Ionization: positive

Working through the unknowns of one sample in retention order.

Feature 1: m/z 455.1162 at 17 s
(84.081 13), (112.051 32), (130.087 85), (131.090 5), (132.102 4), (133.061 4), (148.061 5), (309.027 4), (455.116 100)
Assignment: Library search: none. Formula: undetermined. Small ions: 148.061 C5H10NO4+, 130.087 C6H12NO2+, 112.051 C4H6N3O+, 84.081 C5H10N+.

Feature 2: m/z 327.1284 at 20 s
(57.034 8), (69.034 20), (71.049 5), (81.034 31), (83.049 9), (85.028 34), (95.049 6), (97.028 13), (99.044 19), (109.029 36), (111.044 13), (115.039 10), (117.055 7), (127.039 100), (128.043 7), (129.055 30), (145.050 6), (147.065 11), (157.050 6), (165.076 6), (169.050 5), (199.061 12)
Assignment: Ion formula C12H23O10+; adduct and structure open. Likely class: Fatty Acyls.
Ranked candidates for C12H24O11 [M+H-H2O]+: maltitol, OCC(O)C(O)C(OC1OC(CO)C(O)C(O)C1O)C(O)CO (0.28) | alpha-Galf-(1->2)-Gal-OH, OCC(O)C(O)C(O)C(CO)OC1OC(C(O)CO)C(O)C1O (0.03) | something else (0.69)
Fragment ions: 57.034 = C3H5O+ | 69.034 = C4H5O+ | 71.049 = C4H7O+ | 81.034 = C5H5O+ | 83.049 = C5H7O+ | 85.028 = C4H5O2+ | 95.049 = C6H7O+ | 97.028 = C5H5O2+ | 99.044 = C5H7O2+ | 109.029 = C6H5O2+ | 111.044 = C6H7O2+ | 115.039 = C5H7O3+ | 117.055 = C5H9O3+ | 127.039 = C6H7O3+ | 129.055 = C6H9O3+ | 145.050 = C6H9O4+ | 147.065 = C6H11O4+ | 157.050 = C7H9O4+ | 165.076 = C6H13O5+ | 169.050 = C8H9O4+ | 199.061 = C9H11O5+

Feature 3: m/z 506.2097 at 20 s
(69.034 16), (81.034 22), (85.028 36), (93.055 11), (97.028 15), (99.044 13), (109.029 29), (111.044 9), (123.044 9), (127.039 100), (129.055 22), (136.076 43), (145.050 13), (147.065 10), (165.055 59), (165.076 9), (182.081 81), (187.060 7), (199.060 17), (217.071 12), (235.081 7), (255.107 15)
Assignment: Tentative composition C18H36NO15+.
Fragment ions: 69.034 = C4H5O+ | 81.034 = C5H5O+ | 85.028 = C4H5O2+ | 93.055 = C3H9O3+ | 97.028 = C5H5O2+ | 99.044 = C5H7O2+ | 109.029 = C6H5O2+ | 111.044 = C6H7O2+ | 123.044 = C7H7O2+ | 127.039 = C6H7O3+ | 129.055 = C6H9O3+ | 145.050 = C6H9O4+ | 147.065 = C6H11O4+ | 165.055 = C9H9O3+ | 165.076 = C6H13O5+ | 182.081 = C9H12NO3+ | 187.060 = C8H11O5+ | 199.060 = C9H11O5+ | 217.071 = C9H13O6+ | 235.081 = C9H15O7+ | 255.107 = C9H19O8+

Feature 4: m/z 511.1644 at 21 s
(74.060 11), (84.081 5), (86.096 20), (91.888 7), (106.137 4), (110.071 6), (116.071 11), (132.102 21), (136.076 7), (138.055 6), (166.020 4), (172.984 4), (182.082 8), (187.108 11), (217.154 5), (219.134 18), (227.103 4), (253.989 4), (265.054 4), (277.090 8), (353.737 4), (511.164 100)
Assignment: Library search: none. Tentative formulas, best first: C25H27N4O6S+ 0.16. Small ions: 138.055 C7H8NO2+, 136.076 C8H10NO+, 132.102 C6H14NO2+, 116.071 C5H10NO2+, 110.071 C5H8N3+, 86.096 C5H12N+, 84.081 C5H10N+, 74.060 C3H8NO+.

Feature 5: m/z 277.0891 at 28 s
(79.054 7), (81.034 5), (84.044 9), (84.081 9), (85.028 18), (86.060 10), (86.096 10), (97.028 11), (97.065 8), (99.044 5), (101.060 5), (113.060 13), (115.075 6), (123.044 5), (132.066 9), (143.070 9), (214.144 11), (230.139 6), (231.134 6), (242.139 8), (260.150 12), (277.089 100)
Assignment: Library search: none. Formula: undetermined. Small ions: 132.066 C5H10NO3+, 123.044 C7H7O2+, 115.075 C6H11O2+, 113.060 C6H9O2+, 101.060 C5H9O2+, 99.044 C5H7O2+, 97.065 C6H9O+, 97.028 C5H5O2+, 86.096 C5H12N+, 86.060 C4H8NO+, 85.028 C4H5O2+, 84.081 C5H10N+, 84.044 C4H6NO+, 81.034 C5H5O+, 79.054 C6H7+.

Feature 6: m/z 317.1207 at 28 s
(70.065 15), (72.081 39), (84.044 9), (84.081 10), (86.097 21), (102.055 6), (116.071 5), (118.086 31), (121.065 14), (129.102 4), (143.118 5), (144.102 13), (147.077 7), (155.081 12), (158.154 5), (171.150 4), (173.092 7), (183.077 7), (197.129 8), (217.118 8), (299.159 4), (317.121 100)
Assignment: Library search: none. Tentative formulas, best first: C10H17N6O6+ 0.21. Small ions: 173.092 C7H13N2O3+, 155.081 C7H11N2O2+, 147.077 C5H11N2O3+, 144.102 C7H14NO2+, 143.118 C7H15N2O+, 129.102 C6H13N2O+, 121.065 C8H9O+, 118.086 C5H12NO2+, 116.071 C5H10NO2+, 102.055 C4H8NO2+, 86.097 C5H12N+, 84.081 C5H10N+, 84.044 C4H6NO+, 72.081 C4H10N+, 70.065 C4H8N+.

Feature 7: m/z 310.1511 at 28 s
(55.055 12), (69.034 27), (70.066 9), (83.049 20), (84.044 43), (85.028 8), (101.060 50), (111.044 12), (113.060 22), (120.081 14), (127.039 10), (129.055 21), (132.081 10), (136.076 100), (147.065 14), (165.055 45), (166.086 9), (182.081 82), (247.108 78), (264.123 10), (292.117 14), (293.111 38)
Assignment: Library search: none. Formula: undetermined. Small ions: 147.065 C6H11O4+, 136.076 C8H10NO+, 132.081 C9H10N+, 129.055 C6H9O3+, 120.081 C8H10N+, 113.060 C6H9O2+, 111.044 C6H7O2+, 101.060 C5H9O2+, 85.028 C4H5O2+, 84.044 C4H6NO+, 83.049 C5H7O+, 70.066 C4H8N+, 69.034 C4H5O+, 55.055 C4H7+.

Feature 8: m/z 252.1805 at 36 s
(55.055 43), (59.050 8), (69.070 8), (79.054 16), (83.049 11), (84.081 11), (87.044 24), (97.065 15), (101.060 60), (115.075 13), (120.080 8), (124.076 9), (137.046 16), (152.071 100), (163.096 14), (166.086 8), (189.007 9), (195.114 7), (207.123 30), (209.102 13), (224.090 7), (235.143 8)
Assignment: Tentative composition C11H26NO5+. This ion alone may not settle the call.
Fragment ions: 55.055 = C4H7+ | 59.050 = C3H7O+ | 69.070 = C5H9+ | 79.054 = C6H7+ | 83.049 = C5H7O+ | 84.081 = C5H10N+ | 87.044 = C4H7O2+ | 97.065 = C6H9O+ | 101.060 = C5H9O2+ | 115.075 = C6H11O2+ | 120.080 = C8H10N+ | 124.076 = C7H10NO+ | 163.096 = C7H15O4+ (C4H11NO lost) | 207.123 = C9H19O5+ (C2H7N lost)

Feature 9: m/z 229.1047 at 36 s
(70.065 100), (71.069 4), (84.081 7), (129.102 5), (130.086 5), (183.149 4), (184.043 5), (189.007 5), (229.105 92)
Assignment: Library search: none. Formula: undetermined. Small ions: 84.081 C5H10N+, 70.065 C4H8N+.

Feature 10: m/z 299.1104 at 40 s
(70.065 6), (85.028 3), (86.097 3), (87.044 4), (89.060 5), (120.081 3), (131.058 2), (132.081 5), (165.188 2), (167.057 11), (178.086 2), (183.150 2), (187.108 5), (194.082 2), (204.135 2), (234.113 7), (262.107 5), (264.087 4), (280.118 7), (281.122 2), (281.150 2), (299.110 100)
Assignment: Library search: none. Formula: undetermined. Small ions: 167.057 C6H7N4O2+, 132.081 C9H10N+, 120.081 C8H10N+, 89.060 C4H9O2+, 87.044 C4H7O2+, 86.097 C5H12N+, 85.028 C4H5O2+, 70.065 C4H8N+.

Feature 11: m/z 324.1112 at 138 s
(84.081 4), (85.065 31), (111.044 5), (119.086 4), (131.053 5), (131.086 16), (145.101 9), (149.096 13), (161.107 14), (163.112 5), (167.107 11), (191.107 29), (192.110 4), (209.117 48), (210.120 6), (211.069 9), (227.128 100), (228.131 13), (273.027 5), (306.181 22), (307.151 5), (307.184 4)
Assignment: [M+NH4]+ of C12H18O7S; best candidate, uncertain: Sulfo jasmonate, O=C(O)CC1CCC(=O)C1CC=CCCOS(=O)(=O)O.
Ranked candidates for C12H18O7S [M+NH4]+: Sulfo jasmonate, O=C(O)CC1CCC(=O)C1CC=CCCOS(=O)(=O)O (0.61) | CC(C=CCC1C(=O)CCC1CC(=O)O)OS(=O)(=O)O (0.10) | something else (0.29)
Fragment ions: 85.065 = C5H9O+ | 111.044 = C6H7O2+ | 119.086 = C9H11+ | 131.053 = C6H11OS+ | 131.086 = C10H11+ | 145.101 = C11H13+ | 149.096 = C10H13O+ | 163.112 = C11H15O+ | 167.107 = C10H15O2+ | 227.128 = C12H19O4+ (H3NO3S lost)

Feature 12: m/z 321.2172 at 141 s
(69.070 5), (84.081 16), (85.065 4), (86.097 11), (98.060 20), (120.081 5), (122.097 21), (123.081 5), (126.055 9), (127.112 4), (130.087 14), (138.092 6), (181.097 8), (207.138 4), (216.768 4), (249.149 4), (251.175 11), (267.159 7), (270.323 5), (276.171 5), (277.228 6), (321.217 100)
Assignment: Tentative composition C18H29N2O3+.
Fragment ions: 69.070 = C5H9+ | 84.081 = C5H10N+ | 85.065 = C5H9O+ | 86.097 = C5H12N+ | 98.060 = C5H8NO+ | 120.081 = C8H10N+ | 122.097 = C8H12N+ | 123.081 = C8H11O+ | 126.055 = C6H8NO2+ | 127.112 = C8H15O+ | 130.087 = C6H12NO2+ | 138.092 = C8H12NO+ | 181.097 = C9H13N2O2+ | 207.138 = C13H19O2+ | 249.149 = C15H21O3+ (C3H8N2 lost) | 251.175 = C14H23N2O2+ (C4H6O lost) | 277.228 = C17H29N2O+ (CO2 lost) | 321.217 = C18H29N2O3+ (precursor)

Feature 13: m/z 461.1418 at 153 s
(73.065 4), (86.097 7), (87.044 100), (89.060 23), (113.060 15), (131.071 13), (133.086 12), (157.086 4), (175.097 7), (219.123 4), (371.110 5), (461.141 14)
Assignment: Ion C21H26NaO10+, likely [M+Na]+ of C21H26O10; structure open. This ion alone may not settle the call.
Fragment ions: 73.065 = C4H9O+ | 87.044 = C4H7O2+ | 89.060 = C4H9O2+ | 113.060 = C6H9O2+ | 131.071 = C6H11O3+ | 133.086 = C6H13O3+ | 157.086 = C8H13O3+ | 175.097 = C8H15O4+ | 219.123 = C10H19O5+ | 371.110 = C18H20NaO7+ (C3H6O3 lost) | 461.141 = C21H26NaO10+ (precursor)

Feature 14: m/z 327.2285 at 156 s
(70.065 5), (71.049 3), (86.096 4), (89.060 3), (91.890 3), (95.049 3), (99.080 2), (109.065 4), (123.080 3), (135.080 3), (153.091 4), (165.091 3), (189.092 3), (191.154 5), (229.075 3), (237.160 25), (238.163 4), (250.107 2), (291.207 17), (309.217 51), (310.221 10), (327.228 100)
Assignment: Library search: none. Tentative formulas, best first: C17H31N2O4+ 0.81. The first would be C17H30N2O4 as [M+H]+. If C17H31N2O4+: fragment formulas: 309.217 C17H29N2O3+, 291.207 C17H27N2O2+, 237.160 C13H21N2O2+, 191.154 C12H19N2+, 165.091 C10H13O2+, 153.091 C9H13O2+, 135.080 C9H11O+, 123.080 C8H11O+, 109.065 C7H9O+, 99.080 C6H11O+, 95.049 C6H7O+, 86.096 C5H12N+, 71.049 C4H7O+, 70.065 C4H8N+. Neutral losses: H2O to 309.217, 2 H2O to 291.207.

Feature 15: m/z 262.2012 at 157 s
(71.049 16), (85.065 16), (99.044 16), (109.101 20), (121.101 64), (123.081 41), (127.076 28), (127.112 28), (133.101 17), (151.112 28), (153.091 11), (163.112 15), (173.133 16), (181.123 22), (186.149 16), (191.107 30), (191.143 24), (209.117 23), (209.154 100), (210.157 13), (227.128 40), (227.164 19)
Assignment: Ion C13H28NO4+, likely [M+NH4]+ of C13H24O4; structure open.
Fragment ions: 71.049 = C4H7O+ | 85.065 = C5H9O+ | 99.044 = C5H7O2+ | 109.101 = C8H13+ | 121.101 = C9H13+ | 123.081 = C8H11O+ | 127.076 = C7H11O2+ | 127.112 = C8H15O+ | 133.101 = C10H13+ | 151.112 = C10H15O+ | 163.112 = C11H15O+ (C2H13NO3 lost) | 173.133 = C13H17+ (H11NO4 lost) | 181.123 = C11H17O2+ (C2H11NO2 lost) | 186.149 = C10H20NO2+ (C3H8O2 lost) | 191.143 = C13H19O+ (H9NO3 lost) | 209.154 = C13H21O2+ (2 H2O + NH3 lost) | 227.164 = C13H23O3+ (H2O + NH3 lost)

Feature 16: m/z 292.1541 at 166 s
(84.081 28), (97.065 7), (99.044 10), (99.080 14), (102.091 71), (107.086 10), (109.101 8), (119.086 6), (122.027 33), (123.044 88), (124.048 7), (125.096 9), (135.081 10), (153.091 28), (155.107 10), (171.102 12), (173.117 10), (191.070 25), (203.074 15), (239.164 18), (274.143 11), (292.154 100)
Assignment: Tentative composition C16H22NO4+. This ion alone may not settle the call.
Fragment ions: 84.081 = C5H10N+ | 97.065 = C6H9O+ | 99.044 = C5H7O2+ | 99.080 = C6H11O+ | 102.091 = C5H12NO+ | 107.086 = C8H11+ | 109.101 = C8H13+ | 119.086 = C9H11+ | 123.044 = C7H7O2+ | 125.096 = C8H13O+ | 135.081 = C9H11O+ | 153.091 = C9H13O2+ | 155.107 = C9H15O2+ | 171.102 = C9H15O3+ | 173.117 = C9H17O3+ | 191.070 = C11H11O3+ | 274.143 = C16H20NO3+ (H2O lost) | 292.154 = C16H22NO4+ (precursor)

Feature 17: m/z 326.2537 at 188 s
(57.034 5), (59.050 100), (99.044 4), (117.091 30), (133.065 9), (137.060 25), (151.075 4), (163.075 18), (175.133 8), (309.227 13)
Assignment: Likely PPG (5), CC(O)COC(C)COC(C)COC(C)COC(C)CO or a close isomer (C15H32O6, [M+NH4]+).
Ranked candidates for C15H32O6 [M+NH4]+: PPG (5), CC(O)COC(C)COC(C)COC(C)COC(C)CO (0.27) | OCCCOCCCOCCCOCCCOCCCO (0.15) | something else (0.58)
Fragment ions: 57.034 = C3H5O+ | 59.050 = C3H7O+ | 99.044 = C5H7O2+ | 117.091 = C6H13O2+ | 133.065 = C9H9O+ | 137.060 = C8H9O2+ | 151.075 = C9H11O2+ | 175.133 = C9H19O3+ | 309.227 = C15H33O6+ (NH3 lost)

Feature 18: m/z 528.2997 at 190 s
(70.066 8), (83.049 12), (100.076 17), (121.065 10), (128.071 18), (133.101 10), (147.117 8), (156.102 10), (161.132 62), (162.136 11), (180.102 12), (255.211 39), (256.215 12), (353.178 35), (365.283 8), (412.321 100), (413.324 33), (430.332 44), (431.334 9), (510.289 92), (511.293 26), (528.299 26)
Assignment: Ion C27H46NO7S+, likely [M+H]+ of C27H45NO7S; structure open.
Fragment ions: 70.066 = C4H8N+ | 83.049 = C5H7O+ | 100.076 = C5H10NO+ | 121.065 = C8H9O+ | 128.071 = C6H10NO2+ | 133.101 = C10H13+ | 147.117 = C11H15+ | 156.102 = C8H14NO2+ | 161.132 = C12H17+ | 180.102 = C10H14NO2+ | 255.211 = C19H27+ | 353.178 = C19H29O4S+ | 365.283 = C26H37O+ | 430.332 = C27H44NO3+ (H2O4S lost) | 510.289 = C27H44NO6S+ (H2O lost) | 528.299 = C27H46NO7S+ (precursor)

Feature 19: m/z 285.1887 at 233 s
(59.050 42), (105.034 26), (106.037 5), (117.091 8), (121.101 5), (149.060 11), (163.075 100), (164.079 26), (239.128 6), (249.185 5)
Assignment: Ion formula C15H26NO4+; adduct and structure open. What was isolated is the M+1 isotope of that ion.

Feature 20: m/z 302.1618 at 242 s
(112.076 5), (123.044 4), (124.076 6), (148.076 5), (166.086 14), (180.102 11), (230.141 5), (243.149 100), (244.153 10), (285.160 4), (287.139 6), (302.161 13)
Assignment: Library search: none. Formula: undetermined. Small ions: 124.076 C7H10NO+, 112.076 C6H10NO+.

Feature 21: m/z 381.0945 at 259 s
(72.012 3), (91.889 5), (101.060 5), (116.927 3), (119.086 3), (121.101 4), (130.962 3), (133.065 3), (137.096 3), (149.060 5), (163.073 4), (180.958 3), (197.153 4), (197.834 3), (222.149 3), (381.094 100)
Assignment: Tentative composition C19H18NaO7+. This scan alone may not settle the call.

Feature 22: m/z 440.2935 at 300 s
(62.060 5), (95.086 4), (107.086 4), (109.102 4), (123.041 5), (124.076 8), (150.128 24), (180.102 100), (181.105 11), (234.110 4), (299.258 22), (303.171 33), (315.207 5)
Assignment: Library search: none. Formula: undetermined. Small ions: 150.128 C10H16N+, 124.076 C7H10NO+.
